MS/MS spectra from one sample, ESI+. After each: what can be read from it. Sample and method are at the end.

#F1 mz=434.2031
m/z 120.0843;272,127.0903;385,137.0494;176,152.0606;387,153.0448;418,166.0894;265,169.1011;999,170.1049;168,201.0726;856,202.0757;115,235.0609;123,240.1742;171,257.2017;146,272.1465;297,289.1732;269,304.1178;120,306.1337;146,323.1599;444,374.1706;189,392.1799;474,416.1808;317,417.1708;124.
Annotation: Unassigned. It comes off at 52 s.

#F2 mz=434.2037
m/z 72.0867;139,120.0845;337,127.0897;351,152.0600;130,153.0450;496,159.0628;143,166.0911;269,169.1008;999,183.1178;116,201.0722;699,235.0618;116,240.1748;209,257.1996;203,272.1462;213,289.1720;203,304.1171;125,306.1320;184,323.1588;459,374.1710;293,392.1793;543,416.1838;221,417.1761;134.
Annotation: Mass differences fit NH3 to 417.1761. It comes off at 53 s.

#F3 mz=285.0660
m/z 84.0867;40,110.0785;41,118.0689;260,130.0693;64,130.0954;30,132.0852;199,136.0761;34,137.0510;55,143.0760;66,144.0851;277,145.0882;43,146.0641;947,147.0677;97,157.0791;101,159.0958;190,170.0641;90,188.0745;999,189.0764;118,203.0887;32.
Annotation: Ion formula probably C11H14N2O5P+. Much of the strong signal is not assigned to this ion. It comes off at 72 s.

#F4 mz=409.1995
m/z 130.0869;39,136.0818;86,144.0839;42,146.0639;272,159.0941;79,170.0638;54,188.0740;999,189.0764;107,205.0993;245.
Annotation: Ranked ion formulas (unconfirmed): C21H33N2O2S2+ (score 0.17, explains 92%). It comes off at 118 s.

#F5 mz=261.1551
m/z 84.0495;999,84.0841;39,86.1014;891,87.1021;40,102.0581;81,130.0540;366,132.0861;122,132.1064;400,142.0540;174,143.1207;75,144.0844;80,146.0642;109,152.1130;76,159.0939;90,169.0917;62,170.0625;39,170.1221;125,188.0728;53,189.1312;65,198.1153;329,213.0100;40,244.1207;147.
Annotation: Ion formula probably C10H21N4O4+. This spectrum alone may not be enough to confirm it. Much of the strong signal is not assigned to this ion. It comes off at 137 s.

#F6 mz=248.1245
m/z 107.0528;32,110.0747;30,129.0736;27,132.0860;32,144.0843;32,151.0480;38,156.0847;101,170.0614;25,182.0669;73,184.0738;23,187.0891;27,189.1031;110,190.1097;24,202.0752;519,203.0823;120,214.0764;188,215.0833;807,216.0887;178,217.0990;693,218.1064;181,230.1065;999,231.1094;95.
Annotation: Likely metal adduct ion. It comes off at 155 s.

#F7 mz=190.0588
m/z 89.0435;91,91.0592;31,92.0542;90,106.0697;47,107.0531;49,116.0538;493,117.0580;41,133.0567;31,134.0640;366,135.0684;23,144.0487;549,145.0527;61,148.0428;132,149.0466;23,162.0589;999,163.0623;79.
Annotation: Likely aluminium adduct ion: AlC10H11O2+. It comes off at 163 s.

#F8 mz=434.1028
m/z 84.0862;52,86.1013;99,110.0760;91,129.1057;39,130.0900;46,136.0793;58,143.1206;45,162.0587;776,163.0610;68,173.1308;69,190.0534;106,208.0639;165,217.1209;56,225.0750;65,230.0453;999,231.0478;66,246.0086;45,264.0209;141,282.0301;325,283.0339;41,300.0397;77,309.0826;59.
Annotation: Ranked ion formulas (unconfirmed): C19H20N3O7S+ (score 0.26, explains 82%). It comes off at 168 s.

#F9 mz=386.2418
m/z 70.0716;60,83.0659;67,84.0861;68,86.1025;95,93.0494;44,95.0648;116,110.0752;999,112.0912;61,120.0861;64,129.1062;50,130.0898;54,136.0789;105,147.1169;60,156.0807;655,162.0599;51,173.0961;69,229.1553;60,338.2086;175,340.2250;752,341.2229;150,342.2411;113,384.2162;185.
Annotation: Ion formula probably C17H32N5O5+. Another ion of the same compound would help confirm this. It comes off at 170 s.

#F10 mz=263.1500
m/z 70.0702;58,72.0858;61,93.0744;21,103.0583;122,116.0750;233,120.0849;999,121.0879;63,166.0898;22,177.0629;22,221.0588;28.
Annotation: Ion formula probably C12H23O6+. This spectrum alone may not be enough to confirm it. Much of the strong signal is not assigned to this ion. It comes off at 174 s.

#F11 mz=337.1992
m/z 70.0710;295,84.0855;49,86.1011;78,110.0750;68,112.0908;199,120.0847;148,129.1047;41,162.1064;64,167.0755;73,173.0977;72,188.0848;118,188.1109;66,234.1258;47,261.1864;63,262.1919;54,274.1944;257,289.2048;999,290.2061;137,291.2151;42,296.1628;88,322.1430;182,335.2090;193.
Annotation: Likely calcium adduct ion: CaC14H35NO3S+. It comes off at 184 s.

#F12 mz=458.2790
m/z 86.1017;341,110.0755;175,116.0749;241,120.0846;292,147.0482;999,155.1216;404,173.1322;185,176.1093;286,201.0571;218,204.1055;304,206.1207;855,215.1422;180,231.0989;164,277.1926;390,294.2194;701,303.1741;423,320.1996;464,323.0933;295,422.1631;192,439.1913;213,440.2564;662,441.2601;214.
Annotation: Ion formula probably C23H40NO8+. This spectrum alone may not be enough to confirm it. Much of the strong signal is not assigned to this ion. It comes off at 185 s.

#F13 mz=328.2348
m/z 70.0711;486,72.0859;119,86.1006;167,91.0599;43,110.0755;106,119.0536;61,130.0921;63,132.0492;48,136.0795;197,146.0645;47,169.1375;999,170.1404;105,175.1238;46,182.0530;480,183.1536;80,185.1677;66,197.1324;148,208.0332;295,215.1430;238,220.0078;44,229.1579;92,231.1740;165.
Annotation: Ion formula probably C14H34NO7+. This spectrum alone may not be enough to confirm it. Much of the strong signal is not assigned to this ion. It comes off at 189 s.

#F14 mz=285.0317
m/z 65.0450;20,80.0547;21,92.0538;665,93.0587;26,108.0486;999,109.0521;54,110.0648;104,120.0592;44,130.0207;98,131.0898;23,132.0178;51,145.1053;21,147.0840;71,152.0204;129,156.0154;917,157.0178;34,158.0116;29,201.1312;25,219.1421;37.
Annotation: Ranked ion formulas (unconfirmed): C7H14N2O6PS+ (score 0.10, explains 74%). It comes off at 210 s.

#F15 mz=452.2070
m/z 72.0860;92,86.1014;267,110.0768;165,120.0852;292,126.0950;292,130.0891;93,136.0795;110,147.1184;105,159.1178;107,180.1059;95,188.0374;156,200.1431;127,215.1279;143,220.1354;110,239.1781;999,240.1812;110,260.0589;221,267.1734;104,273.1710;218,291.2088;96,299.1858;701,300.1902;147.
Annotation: No annotation. It comes off at 214 s.

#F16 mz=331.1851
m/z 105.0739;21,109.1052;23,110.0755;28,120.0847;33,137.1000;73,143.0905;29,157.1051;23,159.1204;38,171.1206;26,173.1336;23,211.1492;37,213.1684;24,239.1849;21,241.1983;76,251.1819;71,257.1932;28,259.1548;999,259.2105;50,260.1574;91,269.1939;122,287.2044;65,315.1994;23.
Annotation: Ranked ion formulas (unconfirmed): C19H27N2OS+ (score 0.16, explains 69%). It comes off at 228 s.

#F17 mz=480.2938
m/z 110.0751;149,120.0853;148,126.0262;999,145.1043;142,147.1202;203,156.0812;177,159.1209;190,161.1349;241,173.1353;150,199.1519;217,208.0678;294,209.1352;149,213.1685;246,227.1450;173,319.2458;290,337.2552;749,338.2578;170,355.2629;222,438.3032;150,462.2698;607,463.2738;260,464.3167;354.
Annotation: Ion formula probably C26H42NO7+. This spectrum alone may not be enough to confirm it. Much of the strong signal is not assigned to this ion. It comes off at 247 s.

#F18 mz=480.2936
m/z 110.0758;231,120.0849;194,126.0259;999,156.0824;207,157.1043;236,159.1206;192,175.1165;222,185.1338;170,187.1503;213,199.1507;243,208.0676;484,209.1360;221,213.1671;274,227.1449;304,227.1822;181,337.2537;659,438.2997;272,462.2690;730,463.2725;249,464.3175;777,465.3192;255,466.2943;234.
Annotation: Ion formula probably C26H42NO7+. This spectrum alone may not be enough to confirm it. Much of the strong signal is not assigned to this ion. It comes off at 249 s.

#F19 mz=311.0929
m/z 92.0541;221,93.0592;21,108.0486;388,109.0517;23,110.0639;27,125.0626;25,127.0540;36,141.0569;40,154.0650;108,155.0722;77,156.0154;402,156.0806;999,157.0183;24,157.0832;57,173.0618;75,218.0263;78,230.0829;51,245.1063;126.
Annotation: Unknown. It comes off at 250 s.

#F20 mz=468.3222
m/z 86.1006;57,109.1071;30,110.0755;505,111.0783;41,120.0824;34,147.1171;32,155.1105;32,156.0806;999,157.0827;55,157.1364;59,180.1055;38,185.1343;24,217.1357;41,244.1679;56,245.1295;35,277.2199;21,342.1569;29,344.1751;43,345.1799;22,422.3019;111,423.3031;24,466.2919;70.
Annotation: [M+H]+ of C28H41N3O3; a weak lead is CCC=CCC=CCC=CCC=CCC=CCCCCCC(=O)NC(Cc1ncc[nH]1)C(=O)O or something close to it. A better scan would help confirm this. It comes off at 257 s.
Peaks:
- 244.1679 = C11H22N3O3+
- 217.1357 = C13H17N2O+
- 156.0806 = C11H10N+
Possible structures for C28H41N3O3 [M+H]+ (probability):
- CCC=CCC=CCC=CCC=CCC=CCCCCCC(=O)NC(Cc1ncc[nH]1)C(=O)O (0.18)
- something else (0.82)

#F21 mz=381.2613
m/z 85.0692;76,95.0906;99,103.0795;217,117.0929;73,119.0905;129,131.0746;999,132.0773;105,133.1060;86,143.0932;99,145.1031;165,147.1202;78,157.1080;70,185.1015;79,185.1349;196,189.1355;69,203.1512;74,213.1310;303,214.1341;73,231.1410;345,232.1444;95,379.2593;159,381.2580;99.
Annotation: No confident match or formula. It comes off at 267 s.

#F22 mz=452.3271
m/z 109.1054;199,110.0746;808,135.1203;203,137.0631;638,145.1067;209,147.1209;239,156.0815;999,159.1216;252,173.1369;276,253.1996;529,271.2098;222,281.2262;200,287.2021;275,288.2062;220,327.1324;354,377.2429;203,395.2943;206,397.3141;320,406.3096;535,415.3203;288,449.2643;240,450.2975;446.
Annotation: Unassigned. It comes off at 274 s.

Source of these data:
Species: Mus musculus
MS platform: impact
Study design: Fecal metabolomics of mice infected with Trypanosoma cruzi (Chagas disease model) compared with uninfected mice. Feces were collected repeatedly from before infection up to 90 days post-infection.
Latitude and longitude as deposited: 32.84 N, 117.26 W
Extract: 50% methanol
Material: feces
Method: LC-MS C18 positive ESI, maXis Impact
Treatment: uninfected control
Time: day 21 post-infection
Health: healthy
Infection phase: post
